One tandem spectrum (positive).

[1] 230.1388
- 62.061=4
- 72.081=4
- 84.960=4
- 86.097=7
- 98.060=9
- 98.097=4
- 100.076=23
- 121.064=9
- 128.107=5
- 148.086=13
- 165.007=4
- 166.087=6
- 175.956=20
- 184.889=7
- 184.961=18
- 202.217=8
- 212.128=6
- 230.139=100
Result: Ion formula probably C11H20NO4+. A better scan would help confirm this. It comes off at 430 s.
Peaks:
  62.061 C2H8NO+
  72.081 C4H10N+
  86.097 C5H12N+
  98.060 C5H8NO+
  98.097 C6H12N+
  100.076 C5H10NO+
  121.064 C8H9O+
  128.107 C7H14NO+
  166.087 C9H12NO2+
  212.128 C11H18NO3+
  230.139 C11H20NO4+ (precursor)

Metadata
Acquired on: Q Exactive
Study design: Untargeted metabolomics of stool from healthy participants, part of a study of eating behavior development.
Method: C18 RP-UHPLC, Q Exactive, positive mode
Run type: blank
Project: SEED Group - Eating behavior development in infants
Keywords: Metabolomics
Accession: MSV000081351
